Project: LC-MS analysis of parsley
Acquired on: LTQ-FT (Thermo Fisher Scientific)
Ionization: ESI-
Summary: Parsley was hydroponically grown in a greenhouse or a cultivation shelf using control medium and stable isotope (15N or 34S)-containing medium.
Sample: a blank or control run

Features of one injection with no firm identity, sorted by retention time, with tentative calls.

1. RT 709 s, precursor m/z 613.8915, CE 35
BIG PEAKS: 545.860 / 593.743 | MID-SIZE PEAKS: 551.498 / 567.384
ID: Reads as inorganic or metal-containing ion. Confidence 0.65.

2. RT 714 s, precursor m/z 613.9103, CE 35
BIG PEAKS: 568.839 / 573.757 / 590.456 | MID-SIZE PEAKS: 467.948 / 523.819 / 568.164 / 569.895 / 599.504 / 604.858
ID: Reads as inorganic or metal-containing ion. Confidence 0.65.

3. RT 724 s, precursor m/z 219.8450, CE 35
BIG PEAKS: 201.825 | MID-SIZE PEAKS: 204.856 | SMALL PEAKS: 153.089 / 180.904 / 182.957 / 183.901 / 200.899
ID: Reads as inorganic or metal-containing ion. Confidence 0.65.

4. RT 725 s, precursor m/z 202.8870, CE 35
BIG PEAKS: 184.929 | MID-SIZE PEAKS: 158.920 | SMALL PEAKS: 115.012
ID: Reads as inorganic or metal-containing ion. Confidence 0.65.

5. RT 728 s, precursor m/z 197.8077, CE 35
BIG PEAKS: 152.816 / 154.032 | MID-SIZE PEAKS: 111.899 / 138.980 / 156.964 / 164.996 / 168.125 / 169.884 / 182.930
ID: Reads as inorganic or metal-containing ion. Confidence 0.65. The spectrum may be mixed.

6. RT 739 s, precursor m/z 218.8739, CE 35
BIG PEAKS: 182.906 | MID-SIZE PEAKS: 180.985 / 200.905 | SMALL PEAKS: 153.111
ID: Reads as inorganic or metal-containing ion. Confidence 0.65.

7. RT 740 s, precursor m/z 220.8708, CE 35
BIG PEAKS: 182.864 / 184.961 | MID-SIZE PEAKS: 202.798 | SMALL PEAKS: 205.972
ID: Reads as inorganic or metal-containing ion. Confidence 0.65.

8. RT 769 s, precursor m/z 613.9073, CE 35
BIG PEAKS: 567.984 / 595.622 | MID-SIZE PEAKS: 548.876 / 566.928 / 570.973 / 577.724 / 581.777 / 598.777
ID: Reads as inorganic or metal-containing ion. Confidence 0.65. The spectrum may be mixed.

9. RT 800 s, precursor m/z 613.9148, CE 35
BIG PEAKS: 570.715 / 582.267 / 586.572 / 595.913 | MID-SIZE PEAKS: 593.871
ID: Reads as inorganic or metal-containing ion. Confidence 0.65. The spectrum may be mixed.

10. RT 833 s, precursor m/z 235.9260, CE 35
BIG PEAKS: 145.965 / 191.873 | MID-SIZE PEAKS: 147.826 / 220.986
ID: Reads as inorganic or metal-containing ion. Confidence 0.65.

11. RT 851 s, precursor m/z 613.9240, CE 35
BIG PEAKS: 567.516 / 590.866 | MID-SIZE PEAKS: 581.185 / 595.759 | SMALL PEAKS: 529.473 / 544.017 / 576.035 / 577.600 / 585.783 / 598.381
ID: Reads as inorganic or metal-containing ion. Confidence 0.65. The spectrum may be mixed.

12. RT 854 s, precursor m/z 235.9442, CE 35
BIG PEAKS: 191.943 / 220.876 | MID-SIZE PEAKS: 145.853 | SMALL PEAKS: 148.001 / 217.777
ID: Reads as inorganic or metal-containing ion. Confidence 0.65. The spectrum may be mixed.

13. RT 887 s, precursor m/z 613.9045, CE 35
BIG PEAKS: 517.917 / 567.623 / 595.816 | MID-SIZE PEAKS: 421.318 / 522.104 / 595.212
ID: Reads as inorganic or metal-containing ion. Confidence 0.65.

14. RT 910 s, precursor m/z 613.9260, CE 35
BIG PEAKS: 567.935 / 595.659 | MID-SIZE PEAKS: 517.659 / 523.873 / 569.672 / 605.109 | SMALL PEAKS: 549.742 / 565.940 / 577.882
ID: Reads as inorganic or metal-containing ion. Confidence 0.65.

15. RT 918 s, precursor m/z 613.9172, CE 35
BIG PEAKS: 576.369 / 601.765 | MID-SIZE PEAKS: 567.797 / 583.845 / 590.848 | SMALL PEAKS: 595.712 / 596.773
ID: Reads as inorganic or metal-containing ion. Confidence 0.65.

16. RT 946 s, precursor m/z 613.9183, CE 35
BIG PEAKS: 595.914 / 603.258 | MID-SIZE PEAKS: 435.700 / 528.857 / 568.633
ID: Reads as inorganic or metal-containing ion. Confidence 0.65.
